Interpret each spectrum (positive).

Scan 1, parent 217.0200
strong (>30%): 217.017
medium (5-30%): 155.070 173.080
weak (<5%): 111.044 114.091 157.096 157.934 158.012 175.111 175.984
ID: No annotation. RT = 4746 s

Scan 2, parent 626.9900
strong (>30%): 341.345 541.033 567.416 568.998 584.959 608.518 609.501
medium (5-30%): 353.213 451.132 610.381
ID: Reads as inorganic or metal-containing ion. A better scan would help confirm this. Confidence 0.78. RT = 4748 s

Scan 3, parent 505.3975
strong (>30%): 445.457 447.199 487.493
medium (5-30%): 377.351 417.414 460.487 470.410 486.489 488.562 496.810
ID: Tentative composition C30H53N2O4+. A better scan would help confirm this. Much of the strong signal is not assigned to this ion. RT = 4752 s

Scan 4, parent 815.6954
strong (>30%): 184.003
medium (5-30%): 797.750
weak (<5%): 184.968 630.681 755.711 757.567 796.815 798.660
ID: Tentative composition C47H96N2O6P+. RT = 4753 s

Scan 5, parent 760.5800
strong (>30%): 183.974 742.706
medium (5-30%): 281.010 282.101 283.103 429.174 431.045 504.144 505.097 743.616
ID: Tentative composition C42H83NO8P+. Much of the strong signal is not assigned to this ion. RT = 4763 s

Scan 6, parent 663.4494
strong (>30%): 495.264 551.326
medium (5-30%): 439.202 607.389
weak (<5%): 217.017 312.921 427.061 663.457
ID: [M+H]+ of C42H63O4P, probably Tris(2,4-di-tert-butylphenyl)phosphate, CC(C)(C)c1ccc(OP(=O)(Oc2ccc(C(C)(C)C)cc2C(C)(C)C)Oc2ccc(C(C)(C)C)cc2C(C)(C)C)c(C(C)(C)C)c1. Class: Organic phosphoric acids and derivatives. Confidence 0.80. RT = 4780 s.
Annotated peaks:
  m/z 663.457 precursor
  m/z 607.389 C38H56O4P+ (loss of C4H8)
  m/z 551.326 C34H48O4P+ (loss of C8H16)
  m/z 495.264 C30H40O4P+ (loss of C12H24)
  m/z 439.202 C26H32O4P+
Ranked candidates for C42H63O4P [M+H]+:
  Tris(2,4-di-tert-butylphenyl)phosphate, CC(C)(C)c1ccc(OP(=O)(Oc2ccc(C(C)(C)C)cc2C(C)(C)C)Oc2ccc(C(C)(C)C)cc2C(C)(C)C)c(C(C)(C)C)c1 80%
  tris(3,5-ditert-butylphenyl) phosphate, CC(C)(C)c1cc(OP(=O)(Oc2cc(C(C)(C)C)cc(C(C)(C)C)c2)Oc2cc(C(C)(C)C)cc(C(C)(C)C)c2)cc(C(C)(C)C)c1 4%
  not listed 16%

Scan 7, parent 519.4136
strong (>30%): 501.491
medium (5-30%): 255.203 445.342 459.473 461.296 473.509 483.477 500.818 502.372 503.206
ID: Tentative composition C31H55N2O4+. A better scan would help confirm this. Much of the strong signal is not assigned to this ion. RT = 4805 s

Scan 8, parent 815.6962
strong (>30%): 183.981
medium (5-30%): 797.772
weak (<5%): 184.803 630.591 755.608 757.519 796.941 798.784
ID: Tentative composition C47H96N2O6P+. A better scan would help confirm this. RT = 4815 s

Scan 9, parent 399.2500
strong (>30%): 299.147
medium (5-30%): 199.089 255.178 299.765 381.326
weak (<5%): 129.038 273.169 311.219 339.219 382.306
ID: The ion is C18H40O7P+. A better scan would help confirm this. Much of the strong signal is not assigned to this ion. RT = 4832 s

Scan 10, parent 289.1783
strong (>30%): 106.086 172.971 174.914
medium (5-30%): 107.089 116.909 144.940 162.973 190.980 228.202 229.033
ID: Tentative composition C18H25O3+. The call may need more than this one scan. Much of the strong signal is not assigned to this ion. RT = 4834 s

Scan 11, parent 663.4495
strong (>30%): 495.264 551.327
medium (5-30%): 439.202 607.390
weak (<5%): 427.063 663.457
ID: [M+H]+ of C42H63O4P, probably Tris(2,4-di-tert-butylphenyl)phosphate, CC(C)(C)c1ccc(OP(=O)(Oc2ccc(C(C)(C)C)cc2C(C)(C)C)Oc2ccc(C(C)(C)C)cc2C(C)(C)C)c(C(C)(C)C)c1. Confidence 0.80. RT = 4841 s.
Annotated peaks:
  m/z 663.457 precursor
  m/z 607.390 C38H56O4P+ (loss of C4H8)
  m/z 551.327 C34H48O4P+ (loss of C8H16)
  m/z 495.264 C30H40O4P+ (loss of C12H24)
  m/z 439.202 C26H32O4P+
Ranked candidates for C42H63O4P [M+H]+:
  Tris(2,4-di-tert-butylphenyl)phosphate, CC(C)(C)c1ccc(OP(=O)(Oc2ccc(C(C)(C)C)cc2C(C)(C)C)Oc2ccc(C(C)(C)C)cc2C(C)(C)C)c(C(C)(C)C)c1 80%
  tris(3,5-ditert-butylphenyl) phosphate, CC(C)(C)c1cc(OP(=O)(Oc2cc(C(C)(C)C)cc(C(C)(C)C)c2)Oc2cc(C(C)(C)C)cc(C(C)(C)C)c2)cc(C(C)(C)C)c1 4%
  not listed 16%

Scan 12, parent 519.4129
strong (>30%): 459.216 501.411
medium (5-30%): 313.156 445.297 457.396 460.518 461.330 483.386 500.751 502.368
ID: Tentative composition C31H55N2O4+. Much of the strong signal is not assigned to this ion. RT = 4866 s

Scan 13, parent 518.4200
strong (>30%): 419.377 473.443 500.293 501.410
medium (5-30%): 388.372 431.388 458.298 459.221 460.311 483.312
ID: Tentative composition C32H56NO4+. A better scan would help confirm this. Much of the strong signal is not assigned to this ion. RT = 4872 s

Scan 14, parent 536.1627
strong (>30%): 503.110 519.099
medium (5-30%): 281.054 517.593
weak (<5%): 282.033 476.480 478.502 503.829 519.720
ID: Reads as siloxane background ion. A better scan would help confirm this. Confidence 0.93. RT = 4892 s

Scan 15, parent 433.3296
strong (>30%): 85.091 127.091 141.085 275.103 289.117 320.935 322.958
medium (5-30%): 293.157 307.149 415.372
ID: Tentative composition C27H45O4+. This ion alone may not settle the call. Much of the strong signal is not assigned to this ion. RT = 4900 s

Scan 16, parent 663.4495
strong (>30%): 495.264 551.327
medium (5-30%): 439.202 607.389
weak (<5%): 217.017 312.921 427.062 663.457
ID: [M+H]+ of C42H63O4P, probably Tris(2,4-di-tert-butylphenyl)phosphate, CC(C)(C)c1ccc(OP(=O)(Oc2ccc(C(C)(C)C)cc2C(C)(C)C)Oc2ccc(C(C)(C)C)cc2C(C)(C)C)c(C(C)(C)C)c1. Confidence 0.80. RT = 4904 s.
Annotated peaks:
  m/z 663.457 precursor
  m/z 607.389 C38H56O4P+ (loss of C4H8)
  m/z 551.327 C34H48O4P+ (loss of C8H16)
  m/z 495.264 C30H40O4P+ (loss of C12H24)
  m/z 439.202 C26H32O4P+
Ranked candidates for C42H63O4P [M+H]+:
  Tris(2,4-di-tert-butylphenyl)phosphate, CC(C)(C)c1ccc(OP(=O)(Oc2ccc(C(C)(C)C)cc2C(C)(C)C)Oc2ccc(C(C)(C)C)cc2C(C)(C)C)c(C(C)(C)C)c1 80%
  tris(3,5-ditert-butylphenyl) phosphate, CC(C)(C)c1cc(OP(=O)(Oc2cc(C(C)(C)C)cc(C(C)(C)C)c2)Oc2cc(C(C)(C)C)cc(C(C)(C)C)c2)cc(C(C)(C)C)c1 4%
  not listed 16%

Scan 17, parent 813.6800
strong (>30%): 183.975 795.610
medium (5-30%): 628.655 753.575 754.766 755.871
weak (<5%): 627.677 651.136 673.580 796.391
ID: Tentative composition C47H94N2O6P+. A better scan would help confirm this. RT = 4910 s

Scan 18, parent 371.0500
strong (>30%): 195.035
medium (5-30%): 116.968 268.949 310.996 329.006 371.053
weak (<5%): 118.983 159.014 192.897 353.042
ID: Ranked ion formulas (unconfirmed): C15H16FN2O4S2+ 0.36. RT = 4914 s

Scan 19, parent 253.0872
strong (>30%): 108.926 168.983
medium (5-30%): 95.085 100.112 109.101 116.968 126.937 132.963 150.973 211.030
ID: Small ions: 109.101 C8H13+, 95.085 C7H11+. RT = 4915 s

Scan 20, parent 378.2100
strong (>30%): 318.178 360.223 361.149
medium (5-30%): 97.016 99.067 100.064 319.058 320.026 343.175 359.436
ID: Precursor loses H2O + NH3 to 343.175. RT = 4931 s

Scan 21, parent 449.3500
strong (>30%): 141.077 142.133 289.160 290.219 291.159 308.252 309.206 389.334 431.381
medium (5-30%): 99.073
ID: Small ions: 142.133 C7H16N3+. RT = 4975 s

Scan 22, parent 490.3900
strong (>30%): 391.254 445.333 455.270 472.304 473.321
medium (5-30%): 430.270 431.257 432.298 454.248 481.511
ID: Precursor loses C2H7N to 445.333. RT = 4985 s

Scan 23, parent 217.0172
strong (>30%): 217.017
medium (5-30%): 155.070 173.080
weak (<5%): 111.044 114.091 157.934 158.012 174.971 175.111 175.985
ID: Precursor loses C3H6 to 174.971. Small ions: 111.044 C6H7O2+. RT = 4989 s

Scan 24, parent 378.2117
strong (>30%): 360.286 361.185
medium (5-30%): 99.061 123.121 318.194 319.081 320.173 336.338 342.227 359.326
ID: Precursor loses NH3 to 361.185. RT = 4995 s

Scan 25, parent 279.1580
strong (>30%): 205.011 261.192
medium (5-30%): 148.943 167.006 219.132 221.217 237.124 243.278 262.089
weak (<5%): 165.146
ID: The ion is C16H23O4+. A better scan would help confirm this. Much of the strong signal is not assigned to this ion. RT = 5001 s

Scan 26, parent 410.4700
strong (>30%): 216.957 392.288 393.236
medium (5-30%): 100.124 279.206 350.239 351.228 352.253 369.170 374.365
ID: Tentative composition C28H60N+. RT = 5015 s

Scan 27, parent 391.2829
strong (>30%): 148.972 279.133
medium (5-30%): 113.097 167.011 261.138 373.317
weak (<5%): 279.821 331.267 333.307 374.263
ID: Tentative composition C24H39O4+. This ion alone may not settle the call. Much of the strong signal is not assigned to this ion. RT = 5021 s

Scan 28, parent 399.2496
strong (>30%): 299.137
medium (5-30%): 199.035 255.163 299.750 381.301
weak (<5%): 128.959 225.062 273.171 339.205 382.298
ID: The ion is C18H40O7P+. A better scan would help confirm this. Much of the strong signal is not assigned to this ion. RT = 5048 s

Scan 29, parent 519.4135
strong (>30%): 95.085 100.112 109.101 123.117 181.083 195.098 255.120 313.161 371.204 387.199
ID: Small ions: 123.117 C9H15+, 109.101 C8H13+, 100.112 C6H14N+, 95.085 C7H11+. RT = 5049 s

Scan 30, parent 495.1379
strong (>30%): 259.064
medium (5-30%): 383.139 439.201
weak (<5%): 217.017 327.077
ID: Ranked ion formulas (unconfirmed): C20H28N2NaO9S+ 0.15. RT = 5052 s

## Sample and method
Organism or sample type: Mus musculus
Instrument: LTQ Orbitrap Velos
Sample: method: lipidomics LC-MS/MS positive mode, LTQ Orbitrap Velos; time: 2 days; material: lung
Data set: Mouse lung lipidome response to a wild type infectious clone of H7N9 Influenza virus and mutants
Tags: omics, lipidomics, H7N9
